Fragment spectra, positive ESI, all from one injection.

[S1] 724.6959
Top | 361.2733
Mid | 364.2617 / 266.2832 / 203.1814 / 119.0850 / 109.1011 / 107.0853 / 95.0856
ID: Ion formula probably C49H90NO2+. This scan alone may not settle the call. Eluted at 74.4 min.

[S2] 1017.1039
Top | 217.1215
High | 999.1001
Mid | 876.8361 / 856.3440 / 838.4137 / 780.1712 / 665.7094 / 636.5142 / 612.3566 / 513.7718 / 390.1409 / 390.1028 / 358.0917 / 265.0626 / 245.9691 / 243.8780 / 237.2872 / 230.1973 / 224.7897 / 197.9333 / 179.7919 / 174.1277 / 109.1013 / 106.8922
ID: Mass differences fit H2O to 999.1001. Small ions: 109.1013 C8H13+. Eluted at 74.5 min.

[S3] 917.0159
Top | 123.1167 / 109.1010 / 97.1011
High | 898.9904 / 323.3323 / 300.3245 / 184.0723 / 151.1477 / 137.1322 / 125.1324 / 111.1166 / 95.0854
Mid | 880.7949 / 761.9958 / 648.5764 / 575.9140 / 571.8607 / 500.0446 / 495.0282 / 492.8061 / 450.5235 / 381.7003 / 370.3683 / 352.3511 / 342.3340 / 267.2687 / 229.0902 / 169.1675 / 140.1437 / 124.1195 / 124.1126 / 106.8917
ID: Small ions: 140.1437 C9H18N+, 125.1324 C9H17+, 124.1126 C8H14N+, 111.1166 C8H15+, 97.1011 C7H13+. Eluted at 74.5 min.

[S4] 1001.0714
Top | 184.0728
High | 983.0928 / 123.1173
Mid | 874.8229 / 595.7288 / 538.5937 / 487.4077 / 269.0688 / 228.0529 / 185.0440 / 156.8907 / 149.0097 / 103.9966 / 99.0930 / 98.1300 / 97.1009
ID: Small ions: 123.1173 C9H15+, 99.0930 C5H11N2+, 97.1009 C7H13+. Eluted at 74.5 min.

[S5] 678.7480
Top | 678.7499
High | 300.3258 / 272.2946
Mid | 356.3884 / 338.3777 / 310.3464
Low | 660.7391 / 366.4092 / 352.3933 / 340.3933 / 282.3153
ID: Ranked ion formulas (unconfirmed): C46H96NO+ (98% of fragment height). Eluted at 74.6 min.

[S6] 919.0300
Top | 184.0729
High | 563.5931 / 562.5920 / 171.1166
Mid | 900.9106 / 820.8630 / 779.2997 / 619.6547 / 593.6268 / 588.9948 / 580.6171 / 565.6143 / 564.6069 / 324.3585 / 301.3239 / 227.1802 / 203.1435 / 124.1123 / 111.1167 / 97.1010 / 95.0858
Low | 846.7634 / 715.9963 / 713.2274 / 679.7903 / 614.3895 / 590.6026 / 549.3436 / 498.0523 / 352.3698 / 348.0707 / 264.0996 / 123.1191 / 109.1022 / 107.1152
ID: Small ions: 124.1123 C8H14N+, 111.1167 C8H15+, 109.1022 C8H13+, 97.1010 C7H13+, 95.0858 C7H11+. Eluted at 74.7 min.

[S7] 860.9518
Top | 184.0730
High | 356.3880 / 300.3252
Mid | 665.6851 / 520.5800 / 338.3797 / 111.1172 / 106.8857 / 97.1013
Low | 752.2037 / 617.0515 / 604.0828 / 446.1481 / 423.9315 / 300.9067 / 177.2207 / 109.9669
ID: Small ions: 111.1172 C8H15+, 97.1013 C7H13+. Eluted at 74.7 min.

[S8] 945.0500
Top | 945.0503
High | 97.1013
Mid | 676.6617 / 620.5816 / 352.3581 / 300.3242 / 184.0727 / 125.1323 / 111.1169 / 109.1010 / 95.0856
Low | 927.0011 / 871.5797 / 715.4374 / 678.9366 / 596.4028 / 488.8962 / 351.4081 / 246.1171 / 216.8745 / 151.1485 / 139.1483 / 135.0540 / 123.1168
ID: Small ions: 151.1485 C11H19+, 139.1483 C10H19+, 125.1323 C9H17+, 111.1169 C8H15+, 97.1013 C7H13+. Eluted at 74.8 min.

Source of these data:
Organism: Homo sapiens
Acquired on: LTQ Orbitrap Velos
Method: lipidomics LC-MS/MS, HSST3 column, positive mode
Time: 24 h
Material: primary lung fibroblasts
Treatment: icMERS-CoV infection
Project: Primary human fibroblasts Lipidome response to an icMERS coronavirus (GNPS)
